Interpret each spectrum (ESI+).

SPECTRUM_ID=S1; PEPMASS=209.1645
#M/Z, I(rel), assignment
209.1649, 100, precursor
194.1425, 3, 
193.1940, 4, 
193.1610, 3, 
191.1539, 37, C12H19N2+ (loss of H2O)
189.0845, 5, 
189.0470, 3, 
185.0695, 3, 
183.1495, 7, 
182.1140, 4, 
181.1320, 3, C10H17N2O+ (loss of C2H4)
181.1084, 3, 
179.1281, 3, 
173.1476, 3, 
171.0764, 4, 
163.1258, 3, 
160.9642, 3, 
154.0798, 6, 
153.1027, 43, 
150.1198, 5, 
148.0893, 4, 
147.0347, 4, 
140.0906, 3, 
138.1245, 6, 
135.0900, 18, C8H11N2+ (loss of C4H10O)
134.0830, 10, C8H10N2+•
133.0171, 4, 
123.1088, 4, 
123.0892, 7, 
121.0793, 4, 
117.0907, 2, 
115.1105, 36, C7H15O+ (loss of C5H6N2)
114.0896, 8, 
105.0673, 3, 
98.0586, 12, C5H8NO+
86.0963, 4, C5H12N+
Composition C12H21N2O+; not identified further. Estimated probability 0.97. RT = 185 s

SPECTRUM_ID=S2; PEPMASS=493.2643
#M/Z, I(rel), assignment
493.2663, 41, precursor
490.2789, 8, 
447.2567, 31, C23H35N4O5+ (loss of CH2O2)
377.1880, 25, 
376.1881, 41, 
349.1968, 12, C15H29N2O7+
348.1891, 40, C18H26N3O4+
342.1810, 15, 
334.1435, 8, C21H20NO3+
312.1627, 8, 
280.1359, 8, 
279.1333, 90, C14H19N2O4+
269.1478, 18, C13H21N2O4+
251.1421, 23, C18H19O+
248.1488, 10, C11H22NO5+
240.1011, 8, C15H14NO2+
236.1248, 9, 
230.1614, 11, 
229.1531, 71, C11H21N2O3+
224.1495, 11, 
223.1428, 90, C12H19N2O2+
215.1409, 12, 
207.1070, 8, C6H15N4O4+
195.1220, 13, 
194.1181, 100, 
162.0849, 10, 
154.1195, 10, 
147.0678, 9, 
136.0737, 10, C6H8N4+•
130.0636, 10, C9H8N+
124.0762, 10, 
120.0807, 25, C8H10N+
116.0684, 19, 
103.0519, 9, 
91.0544, 9, C7H7+
86.0966, 15, C5H12N+
C24H37N4O7+; most likely C24H36N4O7 as [M+H]+. No structure assigned. Estimated probability 0.82. RT = 185 s

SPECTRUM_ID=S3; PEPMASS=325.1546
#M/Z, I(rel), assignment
325.1582, 22, 
323.1385, 6, 
307.1426, 4, 
305.1148, 2, 
303.2970, 3, 
278.1888, 3, 
277.1736, 7, 
276.1713, 33, 
244.1285, 6, 
242.0830, 4, 
220.1302, 2, 
179.1182, 7, 
179.0907, 6, 
178.0852, 100, C10H12NO2+
172.0725, 3, 
160.0802, 4, 
159.0688, 3, 
153.0981, 2, 
147.0755, 2, 
141.1100, 3, 
137.1046, 2, 
137.0706, 5, C7H9N2O+
133.0839, 3, 
132.0803, 39, C9H10N+
131.0722, 5, 
130.0625, 4, 
130.0531, 3, 
121.0840, 4, 
120.0797, 46, C8H10N+
119.0769, 2, 
116.0712, 6, 
109.0732, 3, 
108.0471, 7, 
102.9667, 2, 
86.0968, 3, 
75.0450, 2, 
C19H21N2O3+; most likely C19H20N2O3 as [M+H]+. No structure assigned. Estimated probability 0.89. RT = 185 s.
Chance of each structure for C19H20N2O3 [M+H]+: NC(Cc1ccccc1)C(=O)N1Cc2ccccc2CC1C(=O)O: 0.48; O=C(O)C(Cc1ccccc1)NC(=O)C1Cc2ccccc2CN1: 0.14; not listed: 0.38

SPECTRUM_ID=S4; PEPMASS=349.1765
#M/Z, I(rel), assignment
349.1743, 28, precursor
347.1819, 3, 
330.1877, 4, 
303.0826, 10, 
295.1479, 4, 
277.0962, 3, 
269.2181, 4, 
240.1398, 3, 
234.1474, 7, C14H20NO2+
223.1028, 4, 
217.0948, 6, 
209.1252, 4, 
205.1363, 3, 
194.1206, 4, 
190.0899, 4, 
184.0896, 4, 
184.0214, 4, 
179.1216, 5, 
172.0690, 3, 
170.0847, 3, 
167.0898, 7, 
166.0867, 100, 
156.1005, 24, C8H14NO2+
139.0896, 5, 
137.0609, 4, 
125.0712, 4, 
123.0531, 3, 
121.0810, 6, 
121.0251, 4, 
120.0801, 93, C8H10N+
115.0516, 4, 
107.0484, 8, C7H7O+
95.0170, 3, 
87.9998, 3, 
86.0953, 27, C5H12N+
83.0600, 4, 
C18H25N2O5+; most likely C18H24N2O5 as [M+H]+. No structure assigned. This scan alone may not settle the call. Estimated probability 0.85. RT = 186 s

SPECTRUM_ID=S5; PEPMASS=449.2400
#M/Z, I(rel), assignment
449.2403, 12, precursor
447.2570, 5, 
446.2642, 5, 
404.2401, 3, 
403.2336, 8, C21H31N4O4+ (loss of CH2O2)
332.1650, 4, 
304.1657, 4, 
244.1268, 3, 
236.1122, 13, 
235.1438, 10, C13H19N2O2+
235.1079, 88, C12H15N2O3+
225.1259, 4, C16H17O+
221.1328, 4, 
219.1131, 3, 
216.1378, 9, C14H18NO+
215.1392, 100, 
207.1473, 7, C12H19N2O+
207.1145, 9, 
188.1293, 3, 
188.0736, 4, 
180.1206, 9, 
179.1537, 4, 
179.1176, 69, C10H15N2O+
172.1106, 3, 
170.1366, 3, 
169.1366, 4, 
164.0972, 3, 
156.0822, 3, 
144.0807, 9, C10H10N+
141.0789, 3, 
140.0712, 3, 
137.1072, 4, 
123.0525, 9, 
120.0811, 8, C8H10N+
118.0840, 4, 
86.0934, 4, 
C22H33N4O6+; most likely C22H32N4O6 as [M+H]+. No structure assigned. Estimated probability 0.79. RT = 189 s

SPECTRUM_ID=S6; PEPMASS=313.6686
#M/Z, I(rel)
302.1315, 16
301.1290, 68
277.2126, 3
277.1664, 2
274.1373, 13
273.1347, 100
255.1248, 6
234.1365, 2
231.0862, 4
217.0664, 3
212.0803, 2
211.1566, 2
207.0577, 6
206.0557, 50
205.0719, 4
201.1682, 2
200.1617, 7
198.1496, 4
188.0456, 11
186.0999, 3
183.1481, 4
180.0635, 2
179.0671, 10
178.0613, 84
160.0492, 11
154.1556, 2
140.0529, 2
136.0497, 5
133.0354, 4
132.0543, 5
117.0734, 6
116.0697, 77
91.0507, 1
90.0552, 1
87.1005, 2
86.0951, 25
Fragments with one fitting formula: 86.0951 C5H12N+. Commonly read as 86.0951 (leucine or isoleucine immonium), though other structures fit. No formula scored well. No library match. RT = 190 s

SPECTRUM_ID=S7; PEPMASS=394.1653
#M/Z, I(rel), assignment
394.1640, 100, precursor
392.2318, 14, 
376.1546, 18, C23H22NO4+ (loss of H2O)
358.1405, 18, C23H20NO3+ (loss of 2 H2O)
348.1599, 16, 
335.1426, 18, 
334.1439, 99, C21H20NO3+ (loss of C2H4O2)
330.1487, 24, C22H20NO2+ (loss of CH2O2 + H2O)
316.1310, 47, C21H18NO2+ (loss of C2H6O3)
312.1378, 9, C22H18NO+ (loss of CH6O4)
305.1362, 16, 
304.1318, 80, C20H18NO2+ (loss of C3H6O3)
292.1353, 32, 
288.1418, 8, 
288.1258, 8, 
260.1438, 12, 
259.1283, 9, 
251.1777, 8, 
229.1556, 9, 
194.0939, 8, 
185.0860, 11, 
184.0728, 8, 
181.0897, 9, 
180.0784, 15, 
170.0956, 12, C12H12N+
169.0914, 8, 
168.0788, 26, 
167.0741, 18, 
156.0783, 43, 
155.0704, 33, C8H11O3+
144.0764, 9, 
136.0760, 11, C8H10NO+
130.0583, 10, 
107.0486, 20, C7H7O+
103.0388, 25, C4H7O3+
91.0536, 8, C7H7+
Ion formula probably C23H24NO5+. Estimated probability 0.68. RT = 191 s

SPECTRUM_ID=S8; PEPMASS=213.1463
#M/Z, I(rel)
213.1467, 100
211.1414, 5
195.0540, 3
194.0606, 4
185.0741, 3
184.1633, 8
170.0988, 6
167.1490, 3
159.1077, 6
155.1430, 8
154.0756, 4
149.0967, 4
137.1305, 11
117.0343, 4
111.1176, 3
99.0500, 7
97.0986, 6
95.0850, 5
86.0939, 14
Fragments with one fitting formula: 95.0850 C7H11+. No formula scored well. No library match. RT = 191 s

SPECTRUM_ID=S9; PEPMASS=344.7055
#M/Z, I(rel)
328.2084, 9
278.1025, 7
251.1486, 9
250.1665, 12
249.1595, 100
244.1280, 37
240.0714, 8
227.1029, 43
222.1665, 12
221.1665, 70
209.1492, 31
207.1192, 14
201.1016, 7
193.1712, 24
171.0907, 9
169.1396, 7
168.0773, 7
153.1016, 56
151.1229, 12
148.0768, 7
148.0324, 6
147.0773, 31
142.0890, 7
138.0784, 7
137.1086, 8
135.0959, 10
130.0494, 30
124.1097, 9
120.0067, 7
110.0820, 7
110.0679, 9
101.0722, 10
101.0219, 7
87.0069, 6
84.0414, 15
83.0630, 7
Fragments with one fitting formula: 130.0494 C5H8NO3+, 101.0219 C4H5O3+, 87.0069 C3H3O3+. No formula scored well. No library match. RT = 192 s

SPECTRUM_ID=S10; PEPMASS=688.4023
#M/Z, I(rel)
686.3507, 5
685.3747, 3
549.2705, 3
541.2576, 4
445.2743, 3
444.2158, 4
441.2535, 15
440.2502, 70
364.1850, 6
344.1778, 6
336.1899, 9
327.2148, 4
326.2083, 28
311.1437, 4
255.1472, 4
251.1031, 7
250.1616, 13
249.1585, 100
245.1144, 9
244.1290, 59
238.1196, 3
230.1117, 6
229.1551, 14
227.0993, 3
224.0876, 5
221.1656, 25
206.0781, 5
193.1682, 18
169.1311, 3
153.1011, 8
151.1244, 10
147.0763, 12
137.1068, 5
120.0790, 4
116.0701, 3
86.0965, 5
Fragments with one fitting formula: 137.1068 C8H13N2+, 86.0965 C5H12N+. No formula scored well. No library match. RT = 192 s

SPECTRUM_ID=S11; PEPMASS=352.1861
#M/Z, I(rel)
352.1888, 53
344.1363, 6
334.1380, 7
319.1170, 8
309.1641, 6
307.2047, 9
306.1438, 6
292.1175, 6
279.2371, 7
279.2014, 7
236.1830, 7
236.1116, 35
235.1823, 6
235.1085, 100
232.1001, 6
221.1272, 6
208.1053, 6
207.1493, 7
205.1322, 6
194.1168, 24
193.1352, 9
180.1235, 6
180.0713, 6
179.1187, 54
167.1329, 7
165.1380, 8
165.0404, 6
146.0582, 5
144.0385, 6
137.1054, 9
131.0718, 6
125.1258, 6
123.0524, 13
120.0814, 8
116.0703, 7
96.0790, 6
Fragments with one fitting formula: 165.1380 C10H17N2+, 116.0703 C5H10NO2+. No formula scored well. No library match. RT = 193 s

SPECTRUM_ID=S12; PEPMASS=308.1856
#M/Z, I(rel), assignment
308.1864, 5, precursor
306.2227, 2, 
263.1401, 2, 
262.1814, 4, 
249.1224, 2, 
205.1291, 2, 
194.1344, 2, 
192.1397, 12, 
184.0797, 5, 
183.0831, 10, 
182.0812, 100, C9H12NO3+
168.0208, 2, 
167.0608, 3, 
165.0534, 39, C9H9O3+
153.1384, 2, 
149.0783, 2, 
148.0459, 4, 
147.0436, 6, C9H7O2+
146.0914, 2, 
146.0623, 3, 
137.0774, 15, 
136.0751, 83, C8H10NO+
129.0969, 2, 
128.1185, 2, 
127.1125, 17, 
124.0485, 4, 
123.0449, 10, 
122.1030, 2, 
120.0538, 3, 
119.0477, 13, C8H7O+
118.0673, 5, 
116.0681, 2, 
115.0868, 2, 
109.1007, 4, C8H13+
95.0477, 3, 
84.0780, 2, 
[M+H]+ of C17H25NO4; probably Tyr-C8:0, CCCCCCCC(=O)NC(Cc1ccc(O)cc1)C(=O)O or a near isomer. This scan alone may not settle the call. Estimated probability 0.70. RT = 193 s.
Chance of each structure for C17H25NO4 [M+H]+: Tyr-C8:0, CCCCCCCC(=O)NC(Cc1ccc(O)cc1)C(=O)O: 0.18; not listed: 0.82

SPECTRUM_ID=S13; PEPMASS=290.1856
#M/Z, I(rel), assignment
290.1855, 100, precursor
288.1698, 4, 
262.1899, 5, C15H24N3O+ (loss of CO)
251.1494, 1, 
250.1405, 1, 
249.1415, 7, 
248.1393, 46, C13H18N3O2+ (loss of C3H6)
247.1331, 9, 
242.1671, 3, 
220.1441, 1, 
206.0920, 3, C10H12N3O2+ (loss of C6H12)
205.0842, 10, C10H11N3O2+•
204.0773, 6, 
201.1370, 2, 
178.0907, 1, 
177.0884, 1, 
176.0809, 7, C9H10N3O+
171.0128, 2, 
169.0542, 1, 
168.0531, 2, 
165.0901, 1, 
164.0815, 1, 
161.1089, 2, 
160.0904, 1, 
151.0472, 1, 
148.0836, 6, 
137.0704, 4, C7H9N2O+
137.0059, 2, 
136.0529, 1, 
135.0552, 2, C7H7N2O+
130.0629, 1, 
122.0945, 2, 
116.0683, 2, 
110.0667, 1, 
109.0699, 1, 
81.0413, 1, 
C16H24N3O2+; most likely C16H23N3O2 as [M+H]+. No structure assigned. Estimated probability 0.71. RT = 193 s

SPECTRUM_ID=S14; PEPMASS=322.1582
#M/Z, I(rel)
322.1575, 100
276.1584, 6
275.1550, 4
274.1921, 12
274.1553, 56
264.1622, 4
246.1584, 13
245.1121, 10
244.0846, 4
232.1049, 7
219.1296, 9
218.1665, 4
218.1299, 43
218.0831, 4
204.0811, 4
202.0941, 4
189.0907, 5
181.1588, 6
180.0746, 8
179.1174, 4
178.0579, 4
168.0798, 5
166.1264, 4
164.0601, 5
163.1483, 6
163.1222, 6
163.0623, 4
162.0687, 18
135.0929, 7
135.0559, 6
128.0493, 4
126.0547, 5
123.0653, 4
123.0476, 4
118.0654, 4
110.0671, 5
Ion formula probably C16H24N3O2S+. RT = 193 s

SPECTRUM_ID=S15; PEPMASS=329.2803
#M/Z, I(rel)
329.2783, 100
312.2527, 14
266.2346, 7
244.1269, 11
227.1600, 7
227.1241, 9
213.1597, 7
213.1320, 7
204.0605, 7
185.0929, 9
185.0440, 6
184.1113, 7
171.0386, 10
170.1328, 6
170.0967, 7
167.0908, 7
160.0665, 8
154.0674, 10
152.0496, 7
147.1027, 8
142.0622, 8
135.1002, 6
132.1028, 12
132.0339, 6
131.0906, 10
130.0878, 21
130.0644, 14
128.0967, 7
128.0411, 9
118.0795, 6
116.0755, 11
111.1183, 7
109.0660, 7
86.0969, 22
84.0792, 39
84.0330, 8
Ion formula probably C18H37N2O3+. This scan alone may not settle the call. RT = 194 s

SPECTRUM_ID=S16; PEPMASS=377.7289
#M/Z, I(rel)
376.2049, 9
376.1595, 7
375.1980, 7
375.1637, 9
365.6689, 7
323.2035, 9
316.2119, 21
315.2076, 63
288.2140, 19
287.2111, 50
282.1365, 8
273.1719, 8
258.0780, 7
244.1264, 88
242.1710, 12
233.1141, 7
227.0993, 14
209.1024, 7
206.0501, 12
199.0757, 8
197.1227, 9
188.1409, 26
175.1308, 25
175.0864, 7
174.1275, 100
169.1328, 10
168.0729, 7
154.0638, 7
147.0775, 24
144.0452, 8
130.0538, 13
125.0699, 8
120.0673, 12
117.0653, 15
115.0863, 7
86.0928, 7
Fragments with one fitting formula: 174.1275 C12H16N+, 117.0653 C4H9N2O2+, 115.0863 C5H11N2O+. No formula scored well. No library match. RT = 195 s

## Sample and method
Organism: Escherichia coli
Instrument: maXis 4G
Sample: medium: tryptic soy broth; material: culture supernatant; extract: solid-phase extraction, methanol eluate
Data set: AMG Bloom Attack
